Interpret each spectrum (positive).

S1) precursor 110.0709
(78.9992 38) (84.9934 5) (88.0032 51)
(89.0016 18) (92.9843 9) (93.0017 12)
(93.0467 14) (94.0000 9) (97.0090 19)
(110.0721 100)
C5H8N3+; most likely C5H7N3 as [M+H]+. No structure assigned. RT = 9.5 min

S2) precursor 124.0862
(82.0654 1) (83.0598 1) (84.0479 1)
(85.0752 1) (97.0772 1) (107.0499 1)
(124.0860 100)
Ion formula C6H10N3+; adduct and structure open. RT = 9.8 min

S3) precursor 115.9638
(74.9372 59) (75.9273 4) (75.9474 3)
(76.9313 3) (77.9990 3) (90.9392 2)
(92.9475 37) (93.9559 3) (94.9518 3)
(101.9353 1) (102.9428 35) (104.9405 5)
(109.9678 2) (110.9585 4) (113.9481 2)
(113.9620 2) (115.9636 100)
Likely inorganic or metal-containing ion. RT = 10.0 min

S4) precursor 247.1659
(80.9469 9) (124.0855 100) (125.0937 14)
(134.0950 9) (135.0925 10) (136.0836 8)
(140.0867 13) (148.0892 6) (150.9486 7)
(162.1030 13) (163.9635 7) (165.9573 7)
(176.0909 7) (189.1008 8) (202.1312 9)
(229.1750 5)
Ion formula probably C12H19N6+. A better scan would help confirm this. RT = 9.8 min.
Peak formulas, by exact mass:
124.0855 C6H10N3+
134.0950 C9H12N+

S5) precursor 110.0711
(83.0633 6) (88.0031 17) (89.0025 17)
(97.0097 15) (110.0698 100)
Ion formula C5H8N3+; adduct and structure open. A better scan would help confirm this. RT = 9.9 min

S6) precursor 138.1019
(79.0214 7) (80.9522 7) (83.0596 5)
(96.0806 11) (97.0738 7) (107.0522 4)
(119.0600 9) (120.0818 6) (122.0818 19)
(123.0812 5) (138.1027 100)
Ion formula probably C7H12N3+. RT = 9.9 min

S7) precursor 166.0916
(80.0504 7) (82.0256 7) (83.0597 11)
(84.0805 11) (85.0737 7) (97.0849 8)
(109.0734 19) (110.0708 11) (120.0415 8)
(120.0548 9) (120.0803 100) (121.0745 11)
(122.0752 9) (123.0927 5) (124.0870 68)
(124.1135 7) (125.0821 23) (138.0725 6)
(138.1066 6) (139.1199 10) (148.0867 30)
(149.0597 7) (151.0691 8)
No annotation. RT = 9.9 min

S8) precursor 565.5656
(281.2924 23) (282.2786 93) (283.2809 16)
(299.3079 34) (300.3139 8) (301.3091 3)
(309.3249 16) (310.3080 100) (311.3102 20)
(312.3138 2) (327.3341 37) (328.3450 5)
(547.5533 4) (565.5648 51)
Likely N-[2-(hexadecanoylamino)ethyl]octadecanamide, CCCCCCCCCCCCCCCCCC(=O)NCCNC(=O)CCCCCCCCCCCCCCC or a close isomer (C36H72N2O2, [M+H]+). RT = 9.5 min.
Peak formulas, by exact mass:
281.2924 C18H37N2+
282.2786 C18H36NO+
309.3249 C20H41N2+
310.3080 C20H40NO+
327.3341 C20H43N2O+
547.5533 C36H71N2O+ loss of H2O
565.5648 precursor
Structure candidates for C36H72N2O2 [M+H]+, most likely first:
N-[2-(hexadecanoylamino)ethyl]octadecanamide, CCCCCCCCCCCCCCCCCC(=O)NCCNC(=O)CCCCCCCCCCCCCCC, p=0.73
something else, p=0.27

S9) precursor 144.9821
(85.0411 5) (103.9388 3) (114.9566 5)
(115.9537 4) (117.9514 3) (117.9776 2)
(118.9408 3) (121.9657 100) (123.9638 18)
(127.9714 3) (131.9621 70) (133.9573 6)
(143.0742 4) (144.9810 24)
Likely inorganic or metal-containing ion. RT = 9.9 min

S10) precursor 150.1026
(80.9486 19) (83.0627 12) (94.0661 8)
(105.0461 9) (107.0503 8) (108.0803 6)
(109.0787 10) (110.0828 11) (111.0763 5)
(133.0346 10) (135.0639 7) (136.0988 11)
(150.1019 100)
Ion formula C8H12N3+; adduct and structure open. A better scan would help confirm this. RT = 10.0 min

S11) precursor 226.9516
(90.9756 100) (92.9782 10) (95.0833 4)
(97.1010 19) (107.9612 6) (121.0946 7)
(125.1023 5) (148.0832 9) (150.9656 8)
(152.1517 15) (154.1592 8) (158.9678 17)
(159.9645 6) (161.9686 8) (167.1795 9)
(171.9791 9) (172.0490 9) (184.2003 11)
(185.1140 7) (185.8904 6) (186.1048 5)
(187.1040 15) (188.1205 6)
Likely salt cluster ion: C3HO4F3Na3+. A better scan would help confirm this. RT = 10.0 min

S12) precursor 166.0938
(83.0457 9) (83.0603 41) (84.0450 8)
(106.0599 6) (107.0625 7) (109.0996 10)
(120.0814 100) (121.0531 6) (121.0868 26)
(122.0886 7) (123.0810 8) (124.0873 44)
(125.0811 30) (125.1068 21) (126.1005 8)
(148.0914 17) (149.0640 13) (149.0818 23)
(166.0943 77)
By mass alone: 125.0811 C5H9N4+, 84.0450 C4H6NO+, 83.0603 C4H7N2+. RT = 9.9 min

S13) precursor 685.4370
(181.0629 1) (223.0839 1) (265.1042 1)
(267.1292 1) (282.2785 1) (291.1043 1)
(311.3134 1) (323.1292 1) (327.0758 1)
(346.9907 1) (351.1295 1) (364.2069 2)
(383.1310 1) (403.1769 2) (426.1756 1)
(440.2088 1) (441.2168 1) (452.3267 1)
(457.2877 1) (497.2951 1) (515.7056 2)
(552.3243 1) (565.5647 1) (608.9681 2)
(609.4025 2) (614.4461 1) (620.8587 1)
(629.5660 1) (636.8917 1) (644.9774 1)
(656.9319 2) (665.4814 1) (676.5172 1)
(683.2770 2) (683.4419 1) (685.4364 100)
Ion formula probably C42H63NaO4P+. A better scan would help confirm this. RT = 9.6 min

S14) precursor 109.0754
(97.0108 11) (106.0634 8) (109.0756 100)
C6H9N2+; most likely C6H8N2 as [M+H]+. No structure assigned. RT = 9.8 min

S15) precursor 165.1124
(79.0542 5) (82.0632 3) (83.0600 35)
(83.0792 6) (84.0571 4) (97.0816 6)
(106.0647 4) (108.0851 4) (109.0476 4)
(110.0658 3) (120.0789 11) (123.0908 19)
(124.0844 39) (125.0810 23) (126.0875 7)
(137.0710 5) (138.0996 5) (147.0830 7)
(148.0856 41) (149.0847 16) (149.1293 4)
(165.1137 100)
Ion formula probably C8H13N4+. A better scan would help confirm this. RT = 10.0 min.
Peak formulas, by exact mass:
79.0542 C6H7+ loss of C2H6N4
83.0600 C4H7N2+ loss of C4H6N2
106.0647 C7H8N+ loss of CH5N3
123.0908 C7H11N2+ loss of CH2N2
125.0810 C5H9N4+ loss of C3H4
148.0856 C8H10N3+ loss of NH3
165.1137 precursor

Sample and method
Organism listed for the study: Homo sapiens
Mass spectrometer: maXis
Preparation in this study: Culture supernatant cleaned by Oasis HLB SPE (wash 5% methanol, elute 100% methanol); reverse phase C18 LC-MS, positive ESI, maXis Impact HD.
Strain: Streptococcus parasanguinis F0449
Medium: reinforced clostridial medium
Material: culture supernatant
Method: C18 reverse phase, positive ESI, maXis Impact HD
Extract: SPE, 100% methanol elution
Setting: aerobic
Study: HMP cultures full set
Tags: bacteria, cultures, gut
